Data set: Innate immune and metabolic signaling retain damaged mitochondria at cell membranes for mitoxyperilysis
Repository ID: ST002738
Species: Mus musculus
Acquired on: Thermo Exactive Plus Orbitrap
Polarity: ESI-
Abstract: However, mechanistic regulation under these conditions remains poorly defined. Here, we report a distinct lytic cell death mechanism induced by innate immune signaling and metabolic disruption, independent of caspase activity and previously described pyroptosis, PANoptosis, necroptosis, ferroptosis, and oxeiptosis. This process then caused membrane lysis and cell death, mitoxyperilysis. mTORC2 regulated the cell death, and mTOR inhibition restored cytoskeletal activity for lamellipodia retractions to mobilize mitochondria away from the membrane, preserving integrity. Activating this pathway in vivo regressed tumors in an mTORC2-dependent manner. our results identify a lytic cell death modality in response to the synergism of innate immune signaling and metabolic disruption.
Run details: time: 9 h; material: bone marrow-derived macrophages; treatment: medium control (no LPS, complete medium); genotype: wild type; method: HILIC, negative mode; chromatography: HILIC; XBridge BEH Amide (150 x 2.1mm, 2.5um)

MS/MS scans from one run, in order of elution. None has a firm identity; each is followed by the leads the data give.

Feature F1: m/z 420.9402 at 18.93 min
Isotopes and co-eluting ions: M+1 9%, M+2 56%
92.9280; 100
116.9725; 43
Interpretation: Likely inorganic or metal-containing ion. Estimated probability 0.65.

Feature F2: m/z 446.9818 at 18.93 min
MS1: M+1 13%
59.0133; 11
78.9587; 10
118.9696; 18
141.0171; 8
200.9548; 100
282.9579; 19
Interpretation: Likely inorganic or metal-containing ion. Estimated probability 0.65.

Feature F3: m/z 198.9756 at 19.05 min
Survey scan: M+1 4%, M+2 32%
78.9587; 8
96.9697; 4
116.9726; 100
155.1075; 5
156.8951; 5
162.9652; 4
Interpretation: Likely inorganic or metal-containing ion. Estimated probability 0.80.

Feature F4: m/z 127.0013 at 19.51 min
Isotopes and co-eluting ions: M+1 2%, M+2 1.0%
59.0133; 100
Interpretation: Ion formula probably C3H2F3O2-. Some main peaks are unassigned, so the spectrum may be mixed.

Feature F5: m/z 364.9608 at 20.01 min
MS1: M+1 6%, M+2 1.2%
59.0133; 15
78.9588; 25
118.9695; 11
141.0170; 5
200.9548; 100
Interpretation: Likely inorganic or metal-containing ion. Estimated probability 0.80.

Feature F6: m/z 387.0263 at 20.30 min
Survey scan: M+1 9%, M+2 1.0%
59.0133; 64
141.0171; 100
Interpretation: Likely salt cluster ion: C10H15O10Na4-. Estimated probability 0.95.

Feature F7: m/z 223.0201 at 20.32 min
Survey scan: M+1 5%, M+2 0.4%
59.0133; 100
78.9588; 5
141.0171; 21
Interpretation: Likely salt cluster ion: C6H9O6Na2-. Estimated probability 0.97.

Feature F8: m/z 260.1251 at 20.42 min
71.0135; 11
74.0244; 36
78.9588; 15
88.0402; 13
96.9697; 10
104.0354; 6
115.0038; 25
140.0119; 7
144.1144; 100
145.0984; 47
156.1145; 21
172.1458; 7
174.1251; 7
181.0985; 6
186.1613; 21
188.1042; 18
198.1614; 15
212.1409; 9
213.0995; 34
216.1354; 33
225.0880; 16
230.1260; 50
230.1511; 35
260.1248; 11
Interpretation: Ion formula probably C10H18N3O5-. Estimated probability 0.55. The spectrum may be mixed.
Fragment ions: 71.0135 = C3H3O2- | 74.0244 = C2H4NO2- | 88.0402 = C3H6NO2- | 104.0354 = C3H6NO3- | 115.0038 = C4H3O4- | 144.1144 = C6H14N3O- | 145.0984 = C6H13N2O2- | 156.1145 = C7H14N3O- | 172.1458 = C8H18N3O- | 174.1251 = C7H16N3O2- | 181.0985 = C9H13N2O2- | 188.1042 = C7H14N3O3- | 216.1354 = C9H18N3O3- | 225.0880 = C10H13N2O4- | 260.1248 = precursor
Candidates for C10H19N3O5 [M-H]-, with the chance of each: 0.14 H-Lys-Asp-OH, NCCCCC(N)C(=O)NC(CC(=O)O)C(=O)O | 0.08 Alpha-Aspartyl-lysine, NCCCCC(NC(=O)C(N)CC(=O)O)C(=O)O | 0.78 something else

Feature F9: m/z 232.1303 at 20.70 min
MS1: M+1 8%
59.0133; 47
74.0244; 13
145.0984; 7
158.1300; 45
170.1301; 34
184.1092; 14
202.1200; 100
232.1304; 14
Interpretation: [M-H]- of C9H19N3O4; a weak lead is Lysyl-serine, NCCCCC(N)C(=O)NC(CO)C(=O)O or something close to it. Estimated probability 0.52.
Fragment ions: 59.0133 = C2H3O2- | 74.0244 = C2H4NO2- | 145.0984 = C6H13N2O2- | 158.1300 = C7H16N3O- | 170.1301 = C8H16N3O- | 184.1092 = C8H14N3O2- | 202.1200 = C8H16N3O3- | 232.1304 = precursor
Candidates for C9H19N3O4 [M-H]-, with the chance of each: 0.52 Lysyl-serine, NCCCCC(N)C(=O)NC(CO)C(=O)O | 0.48 something else

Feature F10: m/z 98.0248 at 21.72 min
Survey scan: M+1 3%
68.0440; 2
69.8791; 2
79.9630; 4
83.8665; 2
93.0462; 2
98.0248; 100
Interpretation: Ion formula probably C4H4NO2-.

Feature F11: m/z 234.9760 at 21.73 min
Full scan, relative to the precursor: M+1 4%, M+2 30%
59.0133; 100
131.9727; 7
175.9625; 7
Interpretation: Low-mass fragments fit 59.0133 C2H3O2-. Candidate ion formulas, none certain: C6H4ClN2O6- 0.22; C5H4N2O7P- 0.11. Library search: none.

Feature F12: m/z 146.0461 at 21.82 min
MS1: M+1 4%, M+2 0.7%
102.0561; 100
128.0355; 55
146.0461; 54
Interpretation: Tentatively glutamic acid, NC(CCC(=O)O)C(=O)O (C5H9NO4, [M-H]-). Likely class: Carboxylic acids and derivatives. Estimated probability 0.56.
Fragment ions: 102.0561 = C4H8NO2- | 128.0355 = C5H6NO3- | 146.0461 = precursor
Candidates for C5H9NO4 [M-H]-, with the chance of each: 0.56 glutamic acid, NC(CCC(=O)O)C(=O)O | 0.44 something else

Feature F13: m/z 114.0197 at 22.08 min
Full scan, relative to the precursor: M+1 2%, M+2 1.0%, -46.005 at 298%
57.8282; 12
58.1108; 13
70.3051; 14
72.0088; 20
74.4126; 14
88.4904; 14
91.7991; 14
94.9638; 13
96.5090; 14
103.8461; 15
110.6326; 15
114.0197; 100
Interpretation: The ion is C4H4NO3-. May be an in-source fragment. Some main peaks are unassigned, so the spectrum may be mixed.

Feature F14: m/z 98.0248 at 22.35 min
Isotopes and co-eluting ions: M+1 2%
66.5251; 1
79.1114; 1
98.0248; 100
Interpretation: The ion is C4H4NO2-. A better scan would help confirm this.

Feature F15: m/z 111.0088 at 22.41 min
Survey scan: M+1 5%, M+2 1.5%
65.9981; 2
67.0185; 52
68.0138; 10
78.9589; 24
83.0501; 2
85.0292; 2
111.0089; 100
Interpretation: C5H3O3-; most likely C5H4O3 as [M-H]-. No structure assigned. Estimated probability 0.89.
Fragment ions: 67.0185 = C4H3O- | 111.0089 = precursor
Candidates for C5H4O3 [M-H]-, with the chance of each: 0.14 3-Furoic acid, O=C(O)c1ccoc1 | 0.07 2-Furoic acid, O=C(O)c1ccco1 | 0.05 5-oxo-2H-furan-3-carbaldehyde, O=CC1=CC(=O)OC1 | 0.03 Itaconic anhydride, C=C1CC(=O)OC1=O | 0.71 something else

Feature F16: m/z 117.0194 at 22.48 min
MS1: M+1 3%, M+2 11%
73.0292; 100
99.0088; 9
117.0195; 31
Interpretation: Likely Succinic acid, O=C(O)CCC(=O)O (C4H6O4, [M-H]-). Estimated probability 0.78.
Fragment ions: 73.0292 = C3H5O2- | 99.0088 = C4H3O3- | 117.0195 = precursor
Candidates for C4H6O4 [M-H]-, with the chance of each: 0.78 Succinic acid, O=C(O)CCC(=O)O | 0.22 something else

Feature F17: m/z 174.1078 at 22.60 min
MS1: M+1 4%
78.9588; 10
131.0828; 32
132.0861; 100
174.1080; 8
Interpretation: The ion is C6H13N4O2-. What was isolated is the M+1 isotope of that ion.

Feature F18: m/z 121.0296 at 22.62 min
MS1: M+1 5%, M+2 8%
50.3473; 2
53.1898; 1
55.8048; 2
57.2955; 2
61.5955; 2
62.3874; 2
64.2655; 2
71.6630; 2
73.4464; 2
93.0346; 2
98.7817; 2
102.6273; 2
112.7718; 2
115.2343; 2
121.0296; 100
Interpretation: The ion is C7H5O2-. A better scan would help confirm this.

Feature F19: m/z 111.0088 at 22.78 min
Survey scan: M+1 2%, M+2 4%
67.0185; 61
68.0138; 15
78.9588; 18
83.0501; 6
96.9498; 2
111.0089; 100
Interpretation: C5H3O3-; most likely C5H4O3 as [M-H]-. No structure assigned. Estimated probability 0.89.
Fragment ions: 67.0185 = C4H3O- | 111.0089 = precursor
Candidates for C5H4O3 [M-H]-, with the chance of each: 0.14 3-Furoic acid, O=C(O)c1ccoc1 | 0.07 2-Furoic acid, O=C(O)c1ccco1 | 0.05 5-oxo-2H-furan-3-carbaldehyde, O=CC1=CC(=O)OC1 | 0.03 Itaconic anhydride, C=C1CC(=O)OC1=O | 0.71 something else
